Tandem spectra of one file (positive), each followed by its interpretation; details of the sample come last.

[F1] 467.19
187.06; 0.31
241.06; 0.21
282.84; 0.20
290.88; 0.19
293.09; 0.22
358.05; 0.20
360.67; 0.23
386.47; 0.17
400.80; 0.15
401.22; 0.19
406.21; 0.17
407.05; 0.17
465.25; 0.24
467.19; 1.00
Tentative composition C21H32NaO10+. This ion alone may not settle the call. Elutes at 155 s.

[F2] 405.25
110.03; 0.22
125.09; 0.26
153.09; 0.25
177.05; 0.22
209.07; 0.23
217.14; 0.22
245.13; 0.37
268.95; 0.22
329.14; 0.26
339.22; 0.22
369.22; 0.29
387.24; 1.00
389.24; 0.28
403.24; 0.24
Tentative composition C21H35F2O5+. This scan alone may not settle the call. Elutes at 256 s.

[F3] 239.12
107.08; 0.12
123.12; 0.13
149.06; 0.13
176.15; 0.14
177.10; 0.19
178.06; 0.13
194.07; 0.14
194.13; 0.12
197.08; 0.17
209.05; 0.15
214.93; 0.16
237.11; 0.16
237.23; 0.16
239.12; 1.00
Tentative composition C11H20NaO4+. This ion alone may not settle the call. Elutes at 263 s.

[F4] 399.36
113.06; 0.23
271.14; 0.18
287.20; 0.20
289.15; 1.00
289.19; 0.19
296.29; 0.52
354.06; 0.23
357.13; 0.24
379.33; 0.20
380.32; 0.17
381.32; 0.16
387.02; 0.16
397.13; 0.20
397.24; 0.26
Tentative composition C23H47N2O3+. This scan alone may not settle the call. Elutes at 353 s.

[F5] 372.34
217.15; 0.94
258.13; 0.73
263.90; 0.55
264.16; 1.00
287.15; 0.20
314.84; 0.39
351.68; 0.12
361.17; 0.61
Tentative composition C22H46NO3+. This scan alone may not settle the call. Elutes at 357 s.

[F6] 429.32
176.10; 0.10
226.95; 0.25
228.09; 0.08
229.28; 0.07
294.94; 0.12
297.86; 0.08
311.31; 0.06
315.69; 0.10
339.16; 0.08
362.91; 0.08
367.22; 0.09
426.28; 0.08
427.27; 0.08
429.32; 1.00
Tentative composition C22H46NaO6+. This ion alone may not settle the call. Elutes at 407 s.

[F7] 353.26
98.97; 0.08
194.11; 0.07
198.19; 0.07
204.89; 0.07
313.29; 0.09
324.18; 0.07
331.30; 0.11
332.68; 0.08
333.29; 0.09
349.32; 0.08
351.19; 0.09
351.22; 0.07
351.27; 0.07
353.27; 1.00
Tentative composition C19H38NaO4+. This ion alone may not settle the call. Elutes at 441 s.

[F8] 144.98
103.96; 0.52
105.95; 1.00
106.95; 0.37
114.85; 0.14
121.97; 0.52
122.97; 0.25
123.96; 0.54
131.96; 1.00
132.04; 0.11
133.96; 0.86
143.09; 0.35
Reads as inorganic or metal-containing ion. Confidence 0.80. Elutes at 508 s.

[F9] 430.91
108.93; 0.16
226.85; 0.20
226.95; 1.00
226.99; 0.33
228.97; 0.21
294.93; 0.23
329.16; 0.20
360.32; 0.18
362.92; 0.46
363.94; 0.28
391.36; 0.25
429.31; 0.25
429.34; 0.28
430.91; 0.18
Reads as inorganic or metal-containing ion. This scan alone may not settle the call. Confidence 0.67. Elutes at 511 s.

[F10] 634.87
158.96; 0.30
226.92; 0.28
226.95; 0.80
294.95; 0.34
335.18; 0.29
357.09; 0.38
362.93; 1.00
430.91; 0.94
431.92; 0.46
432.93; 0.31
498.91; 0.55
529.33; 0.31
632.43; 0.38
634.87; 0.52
Reads as inorganic or metal-containing ion. Confidence 0.65. Elutes at 512 s.

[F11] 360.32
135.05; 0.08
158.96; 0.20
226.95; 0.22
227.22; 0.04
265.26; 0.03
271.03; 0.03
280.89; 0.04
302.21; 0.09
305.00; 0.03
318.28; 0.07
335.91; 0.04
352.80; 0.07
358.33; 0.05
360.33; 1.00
Tentative composition C22H43NNaO+. This ion alone may not settle the call. Elutes at 513 s.

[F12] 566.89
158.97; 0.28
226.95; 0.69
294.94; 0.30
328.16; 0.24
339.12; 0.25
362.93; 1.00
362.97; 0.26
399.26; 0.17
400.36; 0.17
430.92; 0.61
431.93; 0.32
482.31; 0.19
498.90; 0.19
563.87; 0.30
Reads as inorganic or metal-containing ion. Confidence 0.65. Elutes at 520 s.

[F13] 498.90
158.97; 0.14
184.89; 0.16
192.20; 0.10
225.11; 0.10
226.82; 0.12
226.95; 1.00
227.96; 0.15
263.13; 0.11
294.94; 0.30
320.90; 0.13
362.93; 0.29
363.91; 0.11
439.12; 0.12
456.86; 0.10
Reads as inorganic or metal-containing ion. Confidence 0.65. Elutes at 521 s.

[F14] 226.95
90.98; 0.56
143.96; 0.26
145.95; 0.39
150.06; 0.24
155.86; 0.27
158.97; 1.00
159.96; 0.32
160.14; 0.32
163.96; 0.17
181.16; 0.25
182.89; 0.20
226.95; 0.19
Reads as inorganic or metal-containing ion. Confidence 0.65. Elutes at 522 s.

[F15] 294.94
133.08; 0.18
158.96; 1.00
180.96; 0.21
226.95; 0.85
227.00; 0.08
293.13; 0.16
Reads as inorganic or metal-containing ion. Confidence 0.65. Elutes at 528 s.

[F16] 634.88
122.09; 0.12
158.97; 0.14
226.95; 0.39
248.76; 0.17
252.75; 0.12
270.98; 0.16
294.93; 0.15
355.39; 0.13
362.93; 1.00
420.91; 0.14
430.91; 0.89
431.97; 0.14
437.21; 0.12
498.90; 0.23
Reads as inorganic or metal-containing ion. Confidence 0.65. Elutes at 535 s.

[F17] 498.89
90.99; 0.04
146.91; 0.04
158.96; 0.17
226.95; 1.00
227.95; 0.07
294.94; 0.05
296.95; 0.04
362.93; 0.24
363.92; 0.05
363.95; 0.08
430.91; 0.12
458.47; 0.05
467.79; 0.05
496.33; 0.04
Reads as inorganic or metal-containing ion. Confidence 0.80. Elutes at 547 s.

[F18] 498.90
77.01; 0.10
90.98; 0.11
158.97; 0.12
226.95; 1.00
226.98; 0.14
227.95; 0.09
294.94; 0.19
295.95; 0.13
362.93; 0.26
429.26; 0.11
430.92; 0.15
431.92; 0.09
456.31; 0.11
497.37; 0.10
Reads as inorganic or metal-containing ion. Confidence 0.65. Elutes at 549 s.

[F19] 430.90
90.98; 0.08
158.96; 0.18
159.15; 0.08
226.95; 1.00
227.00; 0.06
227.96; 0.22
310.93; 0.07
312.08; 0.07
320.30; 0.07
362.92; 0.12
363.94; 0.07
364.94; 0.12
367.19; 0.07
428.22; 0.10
Reads as inorganic or metal-containing ion. Confidence 0.80. Elutes at 577 s.

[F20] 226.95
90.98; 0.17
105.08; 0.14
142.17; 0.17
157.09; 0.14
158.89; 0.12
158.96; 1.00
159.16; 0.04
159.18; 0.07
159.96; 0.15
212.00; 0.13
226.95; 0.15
Likely salt cluster ion: C3H3O6Na4+. This scan alone may not settle the call. Confidence 0.94. Elutes at 585 s.

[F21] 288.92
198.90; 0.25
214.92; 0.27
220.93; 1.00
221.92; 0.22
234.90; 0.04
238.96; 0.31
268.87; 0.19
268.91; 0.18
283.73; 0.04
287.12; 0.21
Reads as inorganic or metal-containing ion. Confidence 0.65. Elutes at 598 s.

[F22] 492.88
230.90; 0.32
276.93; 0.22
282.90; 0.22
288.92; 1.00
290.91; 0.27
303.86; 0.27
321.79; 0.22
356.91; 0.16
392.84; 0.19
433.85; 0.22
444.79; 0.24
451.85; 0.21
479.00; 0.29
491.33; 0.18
Reads as inorganic or metal-containing ion. Confidence 0.65. Elutes at 599 s.

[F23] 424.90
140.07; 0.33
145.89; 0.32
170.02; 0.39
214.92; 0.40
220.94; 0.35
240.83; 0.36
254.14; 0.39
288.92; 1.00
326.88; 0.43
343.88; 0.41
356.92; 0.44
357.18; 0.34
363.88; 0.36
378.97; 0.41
Reads as inorganic or metal-containing ion. Confidence 0.65. Elutes at 599 s.

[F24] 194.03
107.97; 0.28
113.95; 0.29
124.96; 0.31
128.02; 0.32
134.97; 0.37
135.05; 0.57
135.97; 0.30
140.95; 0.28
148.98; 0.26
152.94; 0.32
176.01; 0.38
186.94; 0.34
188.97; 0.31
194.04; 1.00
Reads as inorganic or metal-containing ion. Confidence 0.65. Elutes at 600 s.

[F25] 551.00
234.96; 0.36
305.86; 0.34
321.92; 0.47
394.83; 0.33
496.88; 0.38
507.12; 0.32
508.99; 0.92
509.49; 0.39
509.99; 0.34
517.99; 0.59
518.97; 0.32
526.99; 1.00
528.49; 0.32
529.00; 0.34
Reads as inorganic or metal-containing ion. Confidence 0.65. Elutes at 600 s.

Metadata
Organism or sample type: Homo sapiens
Instrument: maXis
Preparation in this study: Skin swabs extracted in 50% ethanol, analysed by LC-MS/MS on a Bruker maXis qTOF.
Study design: Skin swab samples were collected from 17 facial spots of one volunteer every day for 10 days to map the skin surface chemistry over time. Beauty products used by the subject were also analysed to relate skin molecules to product exposure.
Sample metadata: time: day 9; material: facial skin swab
Title: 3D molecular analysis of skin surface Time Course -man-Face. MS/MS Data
